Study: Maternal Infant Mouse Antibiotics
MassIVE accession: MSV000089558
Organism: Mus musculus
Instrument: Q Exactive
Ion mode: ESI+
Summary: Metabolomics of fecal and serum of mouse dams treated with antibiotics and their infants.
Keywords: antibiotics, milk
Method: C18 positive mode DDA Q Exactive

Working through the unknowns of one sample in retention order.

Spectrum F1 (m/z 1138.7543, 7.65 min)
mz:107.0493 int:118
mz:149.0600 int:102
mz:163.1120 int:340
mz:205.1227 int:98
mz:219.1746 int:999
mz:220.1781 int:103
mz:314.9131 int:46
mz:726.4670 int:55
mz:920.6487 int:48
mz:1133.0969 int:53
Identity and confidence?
Fragments with one fitting formula: 163.1120 C11H15O+, 107.0493 C7H7O+.

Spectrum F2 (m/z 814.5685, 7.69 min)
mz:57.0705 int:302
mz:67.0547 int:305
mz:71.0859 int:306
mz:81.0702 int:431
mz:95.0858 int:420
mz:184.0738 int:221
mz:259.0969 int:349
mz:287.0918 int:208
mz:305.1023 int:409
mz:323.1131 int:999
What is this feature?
Fragments with one fitting formula: 95.0858 C7H11+, 81.0702 C6H9+, 71.0859 C5H11+, 67.0547 C5H7+, 57.0705 C4H9+.

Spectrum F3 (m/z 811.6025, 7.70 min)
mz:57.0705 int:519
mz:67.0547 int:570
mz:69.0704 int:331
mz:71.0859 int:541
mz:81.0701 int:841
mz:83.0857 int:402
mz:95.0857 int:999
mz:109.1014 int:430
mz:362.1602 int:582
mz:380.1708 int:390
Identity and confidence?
Fragments with one fitting formula: 109.1014 C8H13+, 95.0857 C7H11+, 83.0857 C6H11+, 81.0701 C6H9+, 71.0859 C5H11+, 69.0704 C5H9+, 67.0547 C5H7+, 57.0705 C4H9+.

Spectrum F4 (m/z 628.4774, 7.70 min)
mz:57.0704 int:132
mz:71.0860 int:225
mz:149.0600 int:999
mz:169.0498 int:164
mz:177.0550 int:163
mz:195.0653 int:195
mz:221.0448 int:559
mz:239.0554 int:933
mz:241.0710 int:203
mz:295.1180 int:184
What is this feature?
Ion formula probably C35H66NO8+.
Fragment ions: 57.0704 C4H9+; 71.0860 C5H11+; 149.0600 C9H9O2+; 169.0498 C8H9O4+; 177.0550 C10H9O3+; 195.0653 C10H11O4+; 221.0448 C11H9O5+; 239.0554 C11H11O6+; 241.0710 C11H13O6+; 295.1180 C15H19O6+

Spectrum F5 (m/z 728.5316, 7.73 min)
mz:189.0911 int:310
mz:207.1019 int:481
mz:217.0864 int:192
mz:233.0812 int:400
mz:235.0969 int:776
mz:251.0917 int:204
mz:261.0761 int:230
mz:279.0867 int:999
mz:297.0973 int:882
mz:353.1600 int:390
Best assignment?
Not annotated.

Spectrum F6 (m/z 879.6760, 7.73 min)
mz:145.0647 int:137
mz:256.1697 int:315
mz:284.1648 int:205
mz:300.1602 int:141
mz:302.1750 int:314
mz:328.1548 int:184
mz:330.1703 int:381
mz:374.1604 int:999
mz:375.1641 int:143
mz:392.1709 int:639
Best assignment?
Fragments with one fitting formula: 145.0647 C10H9O+.

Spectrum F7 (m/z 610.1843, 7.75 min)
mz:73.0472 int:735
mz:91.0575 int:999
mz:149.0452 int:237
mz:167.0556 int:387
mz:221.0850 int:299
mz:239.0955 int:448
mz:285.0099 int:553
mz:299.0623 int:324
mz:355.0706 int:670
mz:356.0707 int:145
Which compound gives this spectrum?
Reads as siloxane background ion.

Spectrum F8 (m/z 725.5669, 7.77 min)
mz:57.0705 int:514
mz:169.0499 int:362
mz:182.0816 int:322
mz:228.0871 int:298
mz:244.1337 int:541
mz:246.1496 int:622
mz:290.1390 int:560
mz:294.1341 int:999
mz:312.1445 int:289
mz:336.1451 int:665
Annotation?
Fragments with one fitting formula: 169.0499 C8H9O4+, 57.0705 C4H9+. Candidate ion formulas, none certain: C41H77N2O8+, score 0.16.

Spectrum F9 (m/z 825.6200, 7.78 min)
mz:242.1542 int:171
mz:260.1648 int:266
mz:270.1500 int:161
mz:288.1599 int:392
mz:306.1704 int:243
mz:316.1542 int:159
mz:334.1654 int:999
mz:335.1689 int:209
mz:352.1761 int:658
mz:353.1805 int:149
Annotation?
Unknown.

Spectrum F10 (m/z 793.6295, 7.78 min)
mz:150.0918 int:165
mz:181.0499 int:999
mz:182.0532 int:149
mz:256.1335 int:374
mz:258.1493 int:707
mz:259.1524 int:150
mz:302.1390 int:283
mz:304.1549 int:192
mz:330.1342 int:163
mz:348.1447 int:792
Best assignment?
Ion formula probably C49H86NaO6+. This ion alone may not settle the call. Some main peaks are unassigned, so the spectrum may be mixed.

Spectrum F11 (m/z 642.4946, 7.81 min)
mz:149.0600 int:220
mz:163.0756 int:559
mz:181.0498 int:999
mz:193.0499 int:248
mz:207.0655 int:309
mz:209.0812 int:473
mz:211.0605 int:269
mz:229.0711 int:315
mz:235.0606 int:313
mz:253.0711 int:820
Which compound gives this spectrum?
Ion formula probably C36H68NO8+. The call may need more than this one scan.
Fragment ions: 149.0600 C9H9O2+; 163.0756 C10H11O2+; 181.0498 C9H9O4+; 193.0499 C10H9O4+; 207.0655 C11H11O4+; 209.0812 C11H13O4+; 211.0605 C10H11O5+; 229.0711 C10H13O6+; 235.0606 C12H11O5+; 253.0711 C12H13O6+

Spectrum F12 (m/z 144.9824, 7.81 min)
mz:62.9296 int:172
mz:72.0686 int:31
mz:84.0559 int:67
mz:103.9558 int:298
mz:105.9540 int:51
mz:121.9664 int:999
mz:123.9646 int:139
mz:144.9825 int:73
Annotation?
Reads as inorganic or metal-containing ion.

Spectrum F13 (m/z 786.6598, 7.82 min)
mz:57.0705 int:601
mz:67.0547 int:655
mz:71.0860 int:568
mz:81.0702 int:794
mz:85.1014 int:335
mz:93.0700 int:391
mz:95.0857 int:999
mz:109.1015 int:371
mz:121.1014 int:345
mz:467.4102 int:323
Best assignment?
Likely formula C49H84O6 ([M+NH4]+, ion C49H88NO6+).
Fragment ions: 57.0705 C4H9+; 67.0547 C5H7+; 71.0860 C5H11+; 81.0702 C6H9+; 85.1014 C6H13+; 93.0700 C7H9+; 95.0857 C7H11+; 109.1015 C8H13+; 121.1014 C9H13+; 467.4102 C29H55O4+

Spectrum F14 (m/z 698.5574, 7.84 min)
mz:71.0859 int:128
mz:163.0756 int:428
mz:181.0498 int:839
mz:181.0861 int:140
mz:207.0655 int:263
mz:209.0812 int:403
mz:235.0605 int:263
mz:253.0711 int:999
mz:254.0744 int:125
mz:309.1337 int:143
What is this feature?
Ion formula probably C40H76NO8+. This ion alone may not settle the call.
Fragment ions: 71.0859 C5H11+; 163.0756 C10H11O2+; 181.0498 C9H9O4+; 181.0861 C10H13O3+; 207.0655 C11H11O4+; 209.0812 C11H13O4+; 235.0605 C12H11O5+; 253.0711 C12H13O6+; 309.1337 C16H21O6+

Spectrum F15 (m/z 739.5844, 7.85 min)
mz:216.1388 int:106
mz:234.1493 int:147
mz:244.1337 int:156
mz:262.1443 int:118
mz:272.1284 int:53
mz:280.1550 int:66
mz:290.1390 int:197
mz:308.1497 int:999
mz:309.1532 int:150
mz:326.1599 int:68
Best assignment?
Ion formula probably C45H80NaO6+. This ion alone may not settle the call. Some main peaks are unassigned, so the spectrum may be mixed.

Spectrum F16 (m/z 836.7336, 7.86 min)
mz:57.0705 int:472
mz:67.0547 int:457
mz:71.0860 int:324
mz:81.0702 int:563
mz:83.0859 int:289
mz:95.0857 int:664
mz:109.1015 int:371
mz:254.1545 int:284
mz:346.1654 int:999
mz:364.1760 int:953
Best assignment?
Ion formula probably C51H98NO7+. A better scan would help confirm this.
Fragment ions: 57.0705 C4H9+; 67.0547 C5H7+; 71.0860 C5H11+; 81.0702 C6H9+; 83.0859 C6H11+; 95.0857 C7H11+; 109.1015 C8H13+; 254.1545 C17H20NO+

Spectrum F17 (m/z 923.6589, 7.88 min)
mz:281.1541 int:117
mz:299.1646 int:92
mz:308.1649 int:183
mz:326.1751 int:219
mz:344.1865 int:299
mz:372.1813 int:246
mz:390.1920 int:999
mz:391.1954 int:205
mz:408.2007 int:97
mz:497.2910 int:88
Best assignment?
Unknown.

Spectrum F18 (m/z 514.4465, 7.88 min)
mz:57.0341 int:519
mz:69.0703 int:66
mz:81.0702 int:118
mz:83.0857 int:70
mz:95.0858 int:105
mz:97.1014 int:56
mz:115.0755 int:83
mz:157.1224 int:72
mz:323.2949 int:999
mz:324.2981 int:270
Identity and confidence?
Candidate ion formulas, none certain: C30H60NO5+, score 0.66. Assuming C30H60NO5+: main product ions: 323.2949 C21H39O2+, 157.1224 C9H17O2+, 115.0755 C6H11O2+, 97.1014 C7H13+, 95.0858 C7H11+, 83.0857 C6H11+, 81.0702 C6H9+, 69.0703 C5H9+, 57.0341 C3H5O+.

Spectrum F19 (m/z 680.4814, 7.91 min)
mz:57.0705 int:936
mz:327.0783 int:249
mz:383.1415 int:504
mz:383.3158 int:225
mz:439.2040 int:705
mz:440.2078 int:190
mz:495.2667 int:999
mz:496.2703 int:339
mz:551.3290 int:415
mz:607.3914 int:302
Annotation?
Tentatively Tris(2,4-di-tert-butylphenyl)phosphate, CC(C)(C)c1ccc(OP(=O)(Oc2ccc(C(C)(C)C)cc2C(C)(C)C)Oc2ccc(C(C)(C)C)cc2C(C)(C)C)c(C(C)(C)C)c1 (C42H63O4P, [M+NH4]+).
Fragment ions: 57.0705 C4H9+; 327.0783 C18H16O4P+; 383.1415 C22H24O4P+; 439.2040 C26H32O4P+; 495.2667 C30H40O4P+; 551.3290 C34H48O4P+; 607.3914 C38H56O4P+
Structure candidates for C42H63O4P [M+NH4]+, most likely first: Tris(2,4-di-tert-butylphenyl)phosphate, CC(C)(C)c1ccc(OP(=O)(Oc2ccc(C(C)(C)C)cc2C(C)(C)C)Oc2ccc(C(C)(C)C)cc2C(C)(C)C)c(C(C)(C)C)c1: 60%; tris(3,5-ditert-butylphenyl) phosphate, CC(C)(C)c1cc(OP(=O)(Oc2cc(C(C)(C)C)cc(C(C)(C)C)c2)Oc2cc(C(C)(C)C)cc(C(C)(C)C)c2)cc(C(C)(C)C)c1: 6%; not listed: 34%

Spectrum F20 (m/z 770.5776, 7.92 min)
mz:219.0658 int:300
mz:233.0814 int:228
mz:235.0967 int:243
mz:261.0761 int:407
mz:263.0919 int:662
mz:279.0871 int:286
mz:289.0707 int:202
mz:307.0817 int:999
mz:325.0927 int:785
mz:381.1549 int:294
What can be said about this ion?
No annotation.

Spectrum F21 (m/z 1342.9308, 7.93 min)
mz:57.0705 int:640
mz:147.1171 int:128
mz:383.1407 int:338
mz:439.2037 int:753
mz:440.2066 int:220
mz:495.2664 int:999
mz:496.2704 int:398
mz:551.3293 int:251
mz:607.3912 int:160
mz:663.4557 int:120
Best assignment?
[2M+NH4]+ of C42H63O4P, probably Tris(2,4-di-tert-butylphenyl)phosphate, CC(C)(C)c1ccc(OP(=O)(Oc2ccc(C(C)(C)C)cc2C(C)(C)C)Oc2ccc(C(C)(C)C)cc2C(C)(C)C)c(C(C)(C)C)c1. This ion alone may not settle the call.
Fragment ions: 57.0705 C4H9+ (*C(C)(C)C); 147.1171 C11H15+; 383.1407 C22H24O4P+; 439.2037 C26H32O4P+; 495.2664 C30H40O4P+

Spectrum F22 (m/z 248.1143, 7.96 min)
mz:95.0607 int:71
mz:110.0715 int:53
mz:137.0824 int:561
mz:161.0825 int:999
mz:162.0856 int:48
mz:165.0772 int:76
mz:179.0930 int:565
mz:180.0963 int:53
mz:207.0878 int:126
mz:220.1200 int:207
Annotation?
Ion formula probably C11H14N5O2+.
Fragment ions: 95.0607 C5H7N2+; 110.0715 C5H8N3+; 137.0824 C6H9N4+; 161.0825 C8H9N4+; 165.0772 C7H9N4O+; 179.0930 C8H11N4O+; 207.0878 C9H11N4O2+; 220.1200 C10H14N5O+

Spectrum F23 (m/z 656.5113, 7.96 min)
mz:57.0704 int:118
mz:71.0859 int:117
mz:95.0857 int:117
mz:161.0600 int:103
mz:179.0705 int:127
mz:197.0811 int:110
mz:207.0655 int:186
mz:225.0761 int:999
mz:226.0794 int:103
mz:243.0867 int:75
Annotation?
Likely formula C37H66O8 ([M+NH4]+, ion C37H70NO8+). Likely class: Carboxylic acids and derivatives.
Fragment ions: 57.0704 C4H9+; 71.0859 C5H11+; 95.0857 C7H11+; 161.0600 C10H9O2+; 179.0705 C10H11O3+; 197.0811 C10H13O4+; 207.0655 C11H11O4+; 225.0761 C11H13O5+; 243.0867 C11H15O6+

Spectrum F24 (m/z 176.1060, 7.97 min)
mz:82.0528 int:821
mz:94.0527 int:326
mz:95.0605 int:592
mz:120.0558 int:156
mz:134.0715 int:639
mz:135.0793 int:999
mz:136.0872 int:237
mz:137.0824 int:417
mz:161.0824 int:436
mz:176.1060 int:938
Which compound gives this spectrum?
Fragments with one fitting formula: 161.0824 C8H9N4+, 137.0824 C6H9N4+, 136.0872 C7H10N3+, 134.0715 C7H8N3+, 120.0558 C6H6N3+.

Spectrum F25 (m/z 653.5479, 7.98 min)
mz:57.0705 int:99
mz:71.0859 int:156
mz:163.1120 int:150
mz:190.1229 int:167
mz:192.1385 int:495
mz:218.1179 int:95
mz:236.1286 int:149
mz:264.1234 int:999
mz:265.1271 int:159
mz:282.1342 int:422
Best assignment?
Fragments with one fitting formula: 163.1120 C11H15O+, 71.0859 C5H11+, 57.0705 C4H9+. Candidate ion formulas, none certain: C38H73N2O6+, score 0.48.

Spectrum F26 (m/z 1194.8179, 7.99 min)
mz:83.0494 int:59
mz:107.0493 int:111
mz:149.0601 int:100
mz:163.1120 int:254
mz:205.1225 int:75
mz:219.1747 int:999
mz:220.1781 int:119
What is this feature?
Tentatively Antioxidant 1010, CC(C)(C)c1cc(CCC(=O)OCC(COC(=O)CCc2cc(C(C)(C)C)c(O)c(C(C)(C)C)c2)(COC(=O)CCc2cc(C(C)(C)C)c(O)c(C(C)(C)C)c2)COC(=O)CCc2cc(C(C)(C)C)c(O)c(C(C)(C)C)c2)cc(C(C)(C)C)c1O or a related isomer (C73H108O12, [M+NH4]+).
Fragment ions: 83.0494 C5H7O+; 107.0493 C7H7O+; 149.0601 C9H9O2+; 163.1120 C11H15O+; 205.1225 C13H17O2+; 219.1747 C15H23O+
Structure candidates for C73H108O12 [M+NH4]+, most likely first: Antioxidant 1010, CC(C)(C)c1cc(CCC(=O)OCC(COC(=O)CCc2cc(C(C)(C)C)c(O)c(C(C)(C)C)c2)(COC(=O)CCc2cc(C(C)(C)C)c(O)c(C(C)(C)C)c2)COC(=O)CCc2cc(C(C)(C)C)c(O)c(C(C)(C)C)c2)cc(C(C)(C)C)c1O: 46%; not listed: 54%

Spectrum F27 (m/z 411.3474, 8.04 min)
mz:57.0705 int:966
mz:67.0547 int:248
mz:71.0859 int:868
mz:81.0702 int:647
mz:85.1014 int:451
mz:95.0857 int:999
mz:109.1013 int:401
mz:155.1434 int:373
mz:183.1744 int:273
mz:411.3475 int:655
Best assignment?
Ion formula probably C25H47O4+.
Fragment ions: 57.0705 C4H9+; 67.0547 C5H7+; 71.0859 C5H11+; 81.0702 C6H9+; 85.1014 C6H13+; 95.0857 C7H11+; 109.1013 C8H13+; 155.1434 C10H19O+; 183.1744 C12H23O+; 411.3475 precursor

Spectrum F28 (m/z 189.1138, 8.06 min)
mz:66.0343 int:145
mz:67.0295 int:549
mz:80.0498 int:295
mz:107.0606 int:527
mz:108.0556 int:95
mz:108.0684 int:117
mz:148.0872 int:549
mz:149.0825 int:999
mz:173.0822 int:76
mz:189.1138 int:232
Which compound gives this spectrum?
Composition C10H13N4+; not identified further. A better scan would help confirm this.
Fragment ions: 66.0343 C4H4N+; 67.0295 C3H3N2+; 80.0498 C5H6N+; 107.0606 C6H7N2+; 108.0556 C5H6N3+; 108.0684 C6H8N2+•; 148.0872 C8H10N3+; 149.0825 C7H9N4+; 173.0822 C9H9N4+; 189.1138 precursor

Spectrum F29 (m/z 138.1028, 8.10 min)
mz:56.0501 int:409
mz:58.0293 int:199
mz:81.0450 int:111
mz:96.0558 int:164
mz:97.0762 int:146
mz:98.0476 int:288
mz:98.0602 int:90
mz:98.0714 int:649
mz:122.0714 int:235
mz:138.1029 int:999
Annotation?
Likely formula C7H11N3 ([M+H]+, ion C7H12N3+).
Fragment ions: 56.0501 C3H6N+; 81.0450 C4H5N2+; 96.0558 C4H6N3+; 97.0762 C5H9N2+; 98.0714 C4H8N3+; 122.0714 C6H8N3+; 138.1029 precursor

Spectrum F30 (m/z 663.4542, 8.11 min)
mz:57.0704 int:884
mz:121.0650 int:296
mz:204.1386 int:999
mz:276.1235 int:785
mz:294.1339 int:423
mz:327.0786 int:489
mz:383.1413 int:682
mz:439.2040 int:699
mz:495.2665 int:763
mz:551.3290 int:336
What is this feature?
Likely formula C42H63O4P ([M+H]+, ion C42H64O4P+).
Fragment ions: 57.0704 C4H9+; 121.0650 C8H9O+; 327.0786 C18H16O4P+; 383.1413 C22H24O4P+; 439.2040 C26H32O4P+; 495.2665 C30H40O4P+; 551.3290 C34H48O4P+
Structure candidates for C42H63O4P [M+H]+, most likely first: Tris(2,4-di-tert-butylphenyl)phosphate, CC(C)(C)c1ccc(OP(=O)(Oc2ccc(C(C)(C)C)cc2C(C)(C)C)Oc2ccc(C(C)(C)C)cc2C(C)(C)C)c(C(C)(C)C)c1: 10%; not listed: 90%
